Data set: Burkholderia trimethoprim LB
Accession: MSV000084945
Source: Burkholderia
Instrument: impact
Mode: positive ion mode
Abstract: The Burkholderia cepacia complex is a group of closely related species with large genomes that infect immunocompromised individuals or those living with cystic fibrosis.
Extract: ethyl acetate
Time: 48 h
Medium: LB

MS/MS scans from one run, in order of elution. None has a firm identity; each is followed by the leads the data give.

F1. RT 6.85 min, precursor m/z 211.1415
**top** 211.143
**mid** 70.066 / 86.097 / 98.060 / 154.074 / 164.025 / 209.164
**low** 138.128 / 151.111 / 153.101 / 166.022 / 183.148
Tentatively Cyclo(proline-leucine), CC(C)CC1NC(=O)C2CCCN2C1=O or a related isomer (C11H18N2O2, [M+H]+). Class: Carboxylic acids and derivatives. Confidence 0.61.
Annotated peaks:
  211.143 = precursor
  183.148 = C10H19N2O+ (loss of CO)
  154.074 = C7H10N2O2+•
  153.101 = C8H13N2O+ (loss of C3H6O)
  151.111 = C10H15O+ (loss of CH4N2O)
  138.128 = C9H16N+ (loss of C2H3NO2)
  98.060 = C5H8NO+
  86.097 = C5H12N+
  70.066 = C4H8N+
Candidates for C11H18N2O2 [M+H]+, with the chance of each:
  25% Cyclo(proline-leucine), CC(C)CC1NC(=O)C2CCCN2C1=O
  75% none of these

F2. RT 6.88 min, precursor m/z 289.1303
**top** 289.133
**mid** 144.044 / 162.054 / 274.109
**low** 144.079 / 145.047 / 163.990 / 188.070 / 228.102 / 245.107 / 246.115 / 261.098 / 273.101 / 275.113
C19H17N2O+; most likely C19H16N2O as [M+H]+. No structure assigned. Confidence 0.88.
Annotated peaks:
  289.133 = precursor
  274.109 = C18H14N2O+•
  246.115 = C17H14N2+•
  245.107 = C17H13N2+ (loss of C2H4O)
  144.044 = C9H6NO+

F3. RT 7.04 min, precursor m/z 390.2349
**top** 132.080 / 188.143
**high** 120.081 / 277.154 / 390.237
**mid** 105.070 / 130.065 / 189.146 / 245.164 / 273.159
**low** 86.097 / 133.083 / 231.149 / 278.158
Best ion formula, uncertain: C21H32N3O4+. Confidence 0.78.
Annotated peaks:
  390.237 = precursor
  277.154 = C15H21N2O3+
  273.159 = C16H21N2O2+
  245.164 = C15H21N2O+
  231.149 = C14H19N2O+
  188.143 = C13H18N+
  132.080 = C9H10N+
  130.065 = C9H8N+
  120.081 = C8H10N+
  105.070 = C8H9+
  86.097 = C5H12N+

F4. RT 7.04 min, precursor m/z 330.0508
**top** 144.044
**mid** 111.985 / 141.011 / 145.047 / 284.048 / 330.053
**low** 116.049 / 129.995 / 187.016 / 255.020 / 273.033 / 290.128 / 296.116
Likely Indolokine A3, O=C(O)CNC(=O)c1csc(C(=O)c2c[nH]c3ccccc23)n1 (C15H11N3O4S, [M+H]+). Class: Carboxylic acids and derivatives. Confidence 0.79.
Annotated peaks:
  330.053 = precursor
  284.048 = C14H10N3O2S+ (loss of CH2O2)
  273.033 = C13H9N2O3S+ (loss of C2H3NO)
  187.016 = C6H7N2O3S+
  144.044 = C9H6NO+
  141.011 = C5H5N2OS+
  111.985 = C4H2NOS+
Candidates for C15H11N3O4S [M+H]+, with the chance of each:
  79% Indolokine A3, O=C(O)CNC(=O)c1csc(C(=O)c2c[nH]c3ccccc23)n1
  21% none of these

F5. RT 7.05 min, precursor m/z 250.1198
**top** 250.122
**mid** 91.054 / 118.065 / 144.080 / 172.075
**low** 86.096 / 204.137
C17H16NO+; most likely C17H15NO as [M+H]+. No structure assigned. Confidence 0.88.
Annotated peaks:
  250.122 = precursor
  172.075 = C11H10NO+ (loss of C6H6)
  144.080 = C10H10N+
  118.065 = C8H8N+
  91.054 = C7H7+

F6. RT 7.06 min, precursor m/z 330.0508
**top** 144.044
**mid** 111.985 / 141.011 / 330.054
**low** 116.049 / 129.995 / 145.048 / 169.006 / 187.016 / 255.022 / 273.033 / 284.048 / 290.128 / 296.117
Likely Indolokine A3, O=C(O)CNC(=O)c1csc(C(=O)c2c[nH]c3ccccc23)n1 (C15H11N3O4S, [M+H]+). Class: Carboxylic acids and derivatives. Confidence 0.79.
Annotated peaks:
  330.054 = precursor
  284.048 = C14H10N3O2S+ (loss of CH2O2)
  273.033 = C13H9N2O3S+ (loss of C2H3NO)
  187.016 = C6H7N2O3S+
  144.044 = C9H6NO+
  141.011 = C5H5N2OS+
  111.985 = C4H2NOS+
Candidates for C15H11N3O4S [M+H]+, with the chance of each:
  79% Indolokine A3, O=C(O)CNC(=O)c1csc(C(=O)c2c[nH]c3ccccc23)n1
  21% none of these

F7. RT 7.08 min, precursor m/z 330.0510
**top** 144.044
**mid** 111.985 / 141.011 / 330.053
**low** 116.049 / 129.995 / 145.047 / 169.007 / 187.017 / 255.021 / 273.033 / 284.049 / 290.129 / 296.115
Likely Indolokine A3, O=C(O)CNC(=O)c1csc(C(=O)c2c[nH]c3ccccc23)n1 (C15H11N3O4S, [M+H]+). Class: Carboxylic acids and derivatives. Confidence 0.79.
Annotated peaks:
  330.053 = precursor
  284.049 = C14H10N3O2S+ (loss of CH2O2)
  273.033 = C13H9N2O3S+ (loss of C2H3NO)
  187.017 = C6H7N2O3S+
  144.044 = C9H6NO+
  141.011 = C5H5N2OS+
  111.985 = C4H2NOS+
Candidates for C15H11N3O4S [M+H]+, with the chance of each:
  79% Indolokine A3, O=C(O)CNC(=O)c1csc(C(=O)c2c[nH]c3ccccc23)n1
  21% none of these

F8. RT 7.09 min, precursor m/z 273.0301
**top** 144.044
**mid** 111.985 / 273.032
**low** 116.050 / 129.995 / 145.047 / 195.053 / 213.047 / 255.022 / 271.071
Likely Indolokine A5, O=C(O)c1csc(C(=O)c2c[nH]c3ccccc23)n1 (C13H8N2O3S, [M+H]+). Class: Indoles and derivatives. Confidence 0.74.
Annotated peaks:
  273.032 = precursor
  144.044 = C9H6NO+
  129.995 = C4H4NO2S+
  116.050 = C8H6N+
  111.985 = C4H2NOS+
Candidates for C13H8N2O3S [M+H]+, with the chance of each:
  74% Indolokine A5, O=C(O)c1csc(C(=O)c2c[nH]c3ccccc23)n1
  3% 1H-indole-3-carbonyl 1,3-thiazole-4-carboxylate, O=C(OC(=O)c1c[nH]c2ccccc12)c1cscn1
  23% none of these

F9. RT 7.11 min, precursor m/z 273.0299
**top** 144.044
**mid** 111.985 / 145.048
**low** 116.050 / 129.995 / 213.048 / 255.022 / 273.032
Likely Indolokine A5, O=C(O)c1csc(C(=O)c2c[nH]c3ccccc23)n1 (C13H8N2O3S, [M+H]+). Class: Indoles and derivatives. Confidence 0.74.
Annotated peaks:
  273.032 = precursor
  144.044 = C9H6NO+
  129.995 = C4H4NO2S+
  116.050 = C8H6N+
  111.985 = C4H2NOS+
Candidates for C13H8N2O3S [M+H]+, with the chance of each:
  74% Indolokine A5, O=C(O)c1csc(C(=O)c2c[nH]c3ccccc23)n1
  3% 1H-indole-3-carbonyl 1,3-thiazole-4-carboxylate, O=C(OC(=O)c1c[nH]c2ccccc12)c1cscn1
  23% none of these

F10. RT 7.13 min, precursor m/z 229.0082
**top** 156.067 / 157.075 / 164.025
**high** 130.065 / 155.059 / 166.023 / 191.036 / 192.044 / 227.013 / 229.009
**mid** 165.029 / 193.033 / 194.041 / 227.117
The ion is C10H9Cl2N2+. What was isolated is the M+2 isotope of that ion.

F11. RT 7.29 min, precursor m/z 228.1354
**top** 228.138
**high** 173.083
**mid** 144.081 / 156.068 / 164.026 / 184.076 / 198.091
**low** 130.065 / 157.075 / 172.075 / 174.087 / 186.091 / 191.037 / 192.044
Neutral losses: C4H8 to 172.075. Low-mass fragments fit 157.075 C10H9N2+. Candidate ion formulas, none certain: C15H18NO+ (54% of fragment height).

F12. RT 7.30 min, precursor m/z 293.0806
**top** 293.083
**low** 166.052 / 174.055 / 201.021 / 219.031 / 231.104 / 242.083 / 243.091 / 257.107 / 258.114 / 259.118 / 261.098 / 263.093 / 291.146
C18H14ClN2+; most likely C18H13ClN2 as [M+H]+. No structure assigned. Confidence 0.71.
Annotated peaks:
  293.083 = precursor
  258.114 = C18H14N2+•
  257.107 = C18H13N2+ (loss of HCl)
  243.091 = C17H11N2+ (loss of CH3Cl)
  231.104 = C17H13N+•
  201.021 = C11H6ClN2+ (loss of C7H8)
Candidates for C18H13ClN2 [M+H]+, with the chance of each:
  7% Cc1ccc(-c2nccc3c2[nH]c2ccc(Cl)cc23)cc1 (in silico)
  5% 6-chloro-1-(3-methylphenyl)-9H-pyrido[3,4-b]indole, Cc1cccc(-c2nccc3c2[nH]c2ccc(Cl)cc23)c1
  88% none of these

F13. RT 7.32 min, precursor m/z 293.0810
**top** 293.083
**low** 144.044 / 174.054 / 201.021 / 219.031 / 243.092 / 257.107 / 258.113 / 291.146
C18H14ClN2+; most likely C18H13ClN2 as [M+H]+. No structure assigned.

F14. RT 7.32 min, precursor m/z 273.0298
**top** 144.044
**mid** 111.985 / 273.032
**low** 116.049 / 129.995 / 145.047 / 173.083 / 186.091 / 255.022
Likely Indolokine A5, O=C(O)c1csc(C(=O)c2c[nH]c3ccccc23)n1 (C13H8N2O3S, [M+H]+). Class: Indoles and derivatives. Confidence 0.74.
Annotated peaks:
  273.032 = precursor
  144.044 = C9H6NO+
  129.995 = C4H4NO2S+
  116.049 = C8H6N+
  111.985 = C4H2NOS+
Candidates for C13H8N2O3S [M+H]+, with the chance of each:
  74% Indolokine A5, O=C(O)c1csc(C(=O)c2c[nH]c3ccccc23)n1
  3% 1H-indole-3-carbonyl 1,3-thiazole-4-carboxylate, O=C(OC(=O)c1c[nH]c2ccccc12)c1cscn1
  23% none of these

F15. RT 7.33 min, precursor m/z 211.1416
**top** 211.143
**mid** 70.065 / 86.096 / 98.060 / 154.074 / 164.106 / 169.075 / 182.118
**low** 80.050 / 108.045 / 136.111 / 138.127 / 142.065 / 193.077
C11H19N2O2+; most likely C11H18N2O2 as [M+H]+. No structure assigned. Class: Carboxylic acids and derivatives. Confidence 0.82.
Annotated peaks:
  211.143 = precursor
  182.118 = C10H16NO2+ (loss of CH3N)
  164.106 = C10H14NO+ (loss of CH5NO)
  154.074 = C7H10N2O2+•
  138.127 = C9H16N+ (loss of C2H3NO2)
  136.111 = C9H14N+ (loss of C2H5NO2)
  98.060 = C5H8NO+
  86.096 = C5H12N+
  80.050 = C5H6N+
  70.065 = C4H8N+
Candidates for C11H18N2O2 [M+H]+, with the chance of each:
  20% Cyclo(proline-leucine), CC(C)CC1NC(=O)C2CCCN2C1=O
  5% CCCCC1NC(=O)C2CCCN2C1=O
  75% none of these

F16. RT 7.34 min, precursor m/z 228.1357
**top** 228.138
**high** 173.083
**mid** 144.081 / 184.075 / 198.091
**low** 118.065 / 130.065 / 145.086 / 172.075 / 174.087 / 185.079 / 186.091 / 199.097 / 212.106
Neutral losses: C4H8 to 172.075. Candidate ion formulas, none certain: C15H18NO+ (67% of fragment height). Assuming C15H18NO+: peaks explained: 212.106 C14H14NO+, 198.091 C13H12NO+, 186.091 C12H12NO+, 184.075 C12H10NO+, 172.075 C11H10NO+, 144.081 C10H10N+, 130.065 C9H8N+, 118.065 C8H8N+.

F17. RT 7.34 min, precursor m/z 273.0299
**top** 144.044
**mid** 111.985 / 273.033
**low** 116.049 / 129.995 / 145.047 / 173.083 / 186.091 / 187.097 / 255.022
Likely Indolokine A5, O=C(O)c1csc(C(=O)c2c[nH]c3ccccc23)n1 (C13H8N2O3S, [M+H]+). Class: Indoles and derivatives. Confidence 0.74.
Annotated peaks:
  273.033 = precursor
  144.044 = C9H6NO+
  129.995 = C4H4NO2S+
  116.049 = C8H6N+
  111.985 = C4H2NOS+
Candidates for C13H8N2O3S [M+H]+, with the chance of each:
  74% Indolokine A5, O=C(O)c1csc(C(=O)c2c[nH]c3ccccc23)n1
  3% 1H-indole-3-carbonyl 1,3-thiazole-4-carboxylate, O=C(OC(=O)c1c[nH]c2ccccc12)c1cscn1
  23% none of these

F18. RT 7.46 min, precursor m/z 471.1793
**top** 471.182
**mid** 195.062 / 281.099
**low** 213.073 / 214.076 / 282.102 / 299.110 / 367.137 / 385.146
Likely CC(O)CC(=O)OC(C)CC(=O)OC(C)CC(=O)OC(C)CC(=O)OC(C)CC(=O)O (C20H32O11, [M+Na]+). Class: Carboxylic acids and derivatives. Confidence 0.78.
Annotated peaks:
  471.182 = precursor
  385.146 = C16H26NaO9+ (loss of C4H6O2)
  367.137 = C18H23O8+
  299.110 = C12H20NaO7+
  281.099 = C12H18NaO6+
  213.073 = C8H14NaO5+
  195.062 = C8H12NaO4+
Candidates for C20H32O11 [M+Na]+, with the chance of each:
  78% CC(O)CC(=O)OC(C)CC(=O)OC(C)CC(=O)OC(C)CC(=O)OC(C)CC(=O)O
  22% none of these

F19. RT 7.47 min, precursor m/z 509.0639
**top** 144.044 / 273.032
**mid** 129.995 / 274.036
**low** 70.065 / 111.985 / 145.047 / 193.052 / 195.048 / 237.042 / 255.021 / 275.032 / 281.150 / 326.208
Low-mass fragments fit 70.065 C4H8N+. Candidate ion formulas, none certain: C15H24N2NaO12P2+ (90% of fragment height).

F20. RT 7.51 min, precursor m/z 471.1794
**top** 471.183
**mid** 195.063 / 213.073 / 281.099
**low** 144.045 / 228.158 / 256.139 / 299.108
Likely CC(O)CC(=O)OC(C)CC(=O)OC(C)CC(=O)OC(C)CC(=O)OC(C)CC(=O)O (C20H32O11, [M+Na]+). Class: Carboxylic acids and derivatives. Confidence 0.73.
Annotated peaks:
  471.183 = precursor
  281.099 = C12H18NaO6+
  213.073 = C8H14NaO5+
  195.063 = C8H12NaO4+
Candidates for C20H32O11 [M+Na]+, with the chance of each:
  73% CC(O)CC(=O)OC(C)CC(=O)OC(C)CC(=O)OC(C)CC(=O)OC(C)CC(=O)O
  27% none of these

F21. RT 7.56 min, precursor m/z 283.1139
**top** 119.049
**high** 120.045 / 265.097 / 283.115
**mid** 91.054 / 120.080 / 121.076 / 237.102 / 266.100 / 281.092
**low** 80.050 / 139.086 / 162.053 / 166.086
Low-mass fragments fit 120.080 C8H10N+, 91.054 C7H7+, 80.050 C5H6N+.

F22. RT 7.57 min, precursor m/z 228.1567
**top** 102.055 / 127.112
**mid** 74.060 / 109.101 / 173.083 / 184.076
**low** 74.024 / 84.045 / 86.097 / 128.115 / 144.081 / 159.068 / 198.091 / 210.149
Tentatively C8-homoserine lactone, CCCCCCCC(=O)NC1CCOC1=O (C12H21NO3, [M+H]+). Class: Carboxylic acids and derivatives. Confidence 0.63.
Annotated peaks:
  210.149 = C12H20NO2+ (loss of H2O)
  144.081 = C10H10N+ (loss of C2H12O3)
  127.112 = C8H15O+
  109.101 = C8H13+
  102.055 = C4H8NO2+
  86.097 = C5H12N+
  84.045 = C4H6NO+
  74.060 = C3H8NO+
  74.024 = C2H4NO2+
Candidates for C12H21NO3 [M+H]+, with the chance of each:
  63% C8-homoserine lactone, CCCCCCCC(=O)NC1CCOC1=O
  3% CCCCC(C)CC(=O)NC1CCOC1=O (in silico)
  34% none of these

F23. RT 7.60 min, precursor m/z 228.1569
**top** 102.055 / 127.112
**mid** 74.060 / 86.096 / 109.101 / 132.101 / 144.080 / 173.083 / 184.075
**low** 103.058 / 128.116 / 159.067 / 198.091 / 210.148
Tentatively C8-homoserine lactone, CCCCCCCC(=O)NC1CCOC1=O (C12H21NO3, [M+H]+). Class: Carboxylic acids and derivatives. Confidence 0.62.
Annotated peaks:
  210.148 = C12H20NO2+ (loss of H2O)
  144.080 = C10H10N+ (loss of C2H12O3)
  132.101 = C6H14NO2+ (loss of C6H8O)
  127.112 = C8H15O+
  109.101 = C8H13+
  102.055 = C4H8NO2+
  86.096 = C5H12N+
  74.060 = C3H8NO+
Candidates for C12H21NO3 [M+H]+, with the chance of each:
  62% C8-homoserine lactone, CCCCCCCC(=O)NC1CCOC1=O
  3% CCCCC(C)CC(=O)NC1CCOC1=O (in silico)
  35% none of these

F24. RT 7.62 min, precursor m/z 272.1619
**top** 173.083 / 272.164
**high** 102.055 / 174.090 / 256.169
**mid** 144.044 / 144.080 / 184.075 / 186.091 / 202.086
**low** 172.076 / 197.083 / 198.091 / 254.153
C17H22NO2+; most likely C17H21NO2 as [M+H]+. No structure assigned. Class: Quinolines and derivatives. Confidence 0.83.
Annotated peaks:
  272.164 = precursor
  254.153 = C17H20NO+ (loss of H2O)
  202.086 = C12H12NO2+ (loss of C5H10)
  198.091 = C13H12NO+ (loss of C4H10O)
  186.091 = C12H12NO+ (loss of C5H10O)
  184.075 = C12H10NO+ (loss of C5H12O)
  174.090 = C11H12NO+ (loss of C6H10O)
  173.083 = C11H11NO+•
  172.076 = C11H10NO+
  144.044 = C9H6NO+
  102.055 = C4H8NO2+
Candidates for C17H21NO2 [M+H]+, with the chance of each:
  21% HMHQ-N-oxide:db, CCCCC=CCc1c(C)c(O)c2ccccc2[n+]1[O-]
  7% CCCCC1OC1Cc1[nH]c2ccccc2c(=O)c1C (in silico)
  72% none of these

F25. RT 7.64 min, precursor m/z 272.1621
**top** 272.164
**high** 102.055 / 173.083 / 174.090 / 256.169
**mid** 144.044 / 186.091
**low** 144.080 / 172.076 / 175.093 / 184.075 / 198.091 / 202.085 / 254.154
C17H22NO2+; most likely C17H21NO2 as [M+H]+. No structure assigned. Class: Quinolines and derivatives. Confidence 0.83.
Annotated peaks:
  272.164 = precursor
  254.154 = C17H20NO+ (loss of H2O)
  198.091 = C13H12NO+ (loss of C4H10O)
  186.091 = C12H12NO+ (loss of C5H10O)
  184.075 = C12H10NO+ (loss of C5H12O)
  174.090 = C11H12NO+ (loss of C6H10O)
  173.083 = C11H11NO+•
  172.076 = C11H10NO+
  144.080 = C10H10N+
  144.044 = C9H6NO+
  102.055 = C4H8NO2+
Candidates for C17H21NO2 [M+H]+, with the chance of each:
  21% HMHQ-N-oxide:db, CCCCC=CCc1c(C)c(O)c2ccccc2[n+]1[O-]
  7% CCCCC1OC1Cc1[nH]c2ccccc2c(=O)c1C (in silico)
  72% none of these

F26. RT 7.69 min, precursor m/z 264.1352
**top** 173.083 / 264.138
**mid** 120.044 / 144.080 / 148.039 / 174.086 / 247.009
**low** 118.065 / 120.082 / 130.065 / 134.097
Best ion formula, uncertain: C18H18NO+. Confidence 0.54.
Annotated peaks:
  264.138 = precursor
  173.083 = C11H11NO+•
  144.080 = C10H10N+
  130.065 = C9H8N+
  120.044 = C7H6NO+
  118.065 = C8H8N+
Candidates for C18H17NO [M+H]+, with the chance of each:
  30% 3-methyl-2-(2-phenylethyl)-1H-quinolin-4-one, Cc1c(CCc2ccccc2)[nH]c2ccccc2c1=O
  70% none of these

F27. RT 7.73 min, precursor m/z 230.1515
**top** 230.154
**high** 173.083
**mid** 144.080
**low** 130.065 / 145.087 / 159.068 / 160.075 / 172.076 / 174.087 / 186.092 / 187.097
Tentatively 3-Methyl-2-pentyl-1H-quinolin-4-one, CCCCCc1[nH]c2ccccc2c(=O)c1C (C15H19NO, [M+H]+). Class: Quinolines and derivatives. Confidence 0.62.
Annotated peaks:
  230.154 = precursor
  186.092 = C12H12NO+ (loss of C3H8)
  173.083 = C11H11NO+•
  144.080 = C10H10N+ (loss of C5H10O)
  130.065 = C9H8N+
Candidates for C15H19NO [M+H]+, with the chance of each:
  62% 3-Methyl-2-pentyl-1H-quinolin-4-one, CCCCCc1[nH]c2ccccc2c(=O)c1C
  4% 1-Methyl-2-pentyl-4(1H)-quinolinone, CCCCCc1cc(=O)c2ccccc2n1C
  4% 2-methyl-3-pentyl-1H-quinolin-4-one, CCCCCc1c(C)[nH]c2ccccc2c1=O
  30% none of these

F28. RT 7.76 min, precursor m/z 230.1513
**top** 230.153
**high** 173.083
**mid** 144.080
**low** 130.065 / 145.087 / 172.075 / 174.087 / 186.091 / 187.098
Tentatively 3-Methyl-2-pentyl-1H-quinolin-4-one, CCCCCc1[nH]c2ccccc2c(=O)c1C (C15H19NO, [M+H]+). Class: Quinolines and derivatives. Confidence 0.62.
Annotated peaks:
  230.153 = precursor
  186.091 = C12H12NO+ (loss of C3H8)
  173.083 = C11H11NO+•
  144.080 = C10H10N+ (loss of C5H10O)
  130.065 = C9H8N+
Candidates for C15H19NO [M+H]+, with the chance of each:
  62% 3-Methyl-2-pentyl-1H-quinolin-4-one, CCCCCc1[nH]c2ccccc2c(=O)c1C
  4% 1-Methyl-2-pentyl-4(1H)-quinolinone, CCCCCc1cc(=O)c2ccccc2n1C
  4% 2-methyl-3-pentyl-1H-quinolin-4-one, CCCCCc1c(C)[nH]c2ccccc2c1=O
  30% none of these

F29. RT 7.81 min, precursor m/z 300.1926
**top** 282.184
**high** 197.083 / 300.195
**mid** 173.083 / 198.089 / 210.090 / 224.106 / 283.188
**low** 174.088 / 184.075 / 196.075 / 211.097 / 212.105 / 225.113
Best ion formula, uncertain: C19H26NO2+. Another ion of the same compound would help confirm this. Confidence 0.51.
Annotated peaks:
  300.195 = precursor
  282.184 = C19H24NO+ (loss of H2O)
  197.083 = C13H11NO+•
  184.075 = C12H10NO+
  173.083 = C11H11NO+•
